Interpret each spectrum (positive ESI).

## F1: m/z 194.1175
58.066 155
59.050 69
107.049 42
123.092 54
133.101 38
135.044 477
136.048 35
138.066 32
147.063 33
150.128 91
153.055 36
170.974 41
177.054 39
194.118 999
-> C11H16NO2+; most likely C11H15NO2 as [M+H]+. No structure assigned. Confidence 0.86. Elutes at 1.7 min.
Peak assignments: m/z 194.118 precursor; m/z 150.128 C10H16N+ (loss of CO2); m/z 135.044 C8H7O2+ (loss of C3H9N); m/z 133.101 C10H13+ (loss of CH3NO2); m/z 107.049 C7H7O+ (loss of C4H9NO); m/z 59.050 C3H7O+ (loss of C8H9NO); m/z 58.066 C3H8N+ (loss of C8H8O2)

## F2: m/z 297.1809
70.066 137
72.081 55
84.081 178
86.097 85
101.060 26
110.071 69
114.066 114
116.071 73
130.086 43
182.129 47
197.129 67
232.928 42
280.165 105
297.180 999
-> Tentative composition C15H25N2O4+. This scan alone may not settle the call. Confidence 0.79. Elutes at 1.8 min.
Peak assignments: m/z 297.180 precursor; m/z 197.129 C10H17N2O2+ (loss of C5H8O2); m/z 130.086 C6H12NO2+ (loss of C9H13NO2); m/z 116.071 C5H10NO2+ (loss of C10H15NO2); m/z 101.060 C5H9O2+ (loss of C10H16N2O2); m/z 86.097 C5H12N+; m/z 84.081 C5H10N+; m/z 72.081 C4H10N+; m/z 70.066 C4H8N+

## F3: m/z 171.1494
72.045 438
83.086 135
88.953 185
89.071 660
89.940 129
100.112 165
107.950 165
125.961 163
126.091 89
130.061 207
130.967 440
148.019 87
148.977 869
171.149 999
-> C9H19N2O+; most likely C9H18N2O as [M+H]+. No structure assigned. Elutes at 1.8 min.

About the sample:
Organism: Mus musculus
MS platform: Q Exactive
Preparation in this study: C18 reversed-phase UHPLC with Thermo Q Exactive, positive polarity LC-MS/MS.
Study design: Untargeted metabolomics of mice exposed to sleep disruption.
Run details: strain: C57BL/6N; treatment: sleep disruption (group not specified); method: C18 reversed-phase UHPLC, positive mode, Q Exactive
Title: ONR MouseStudy
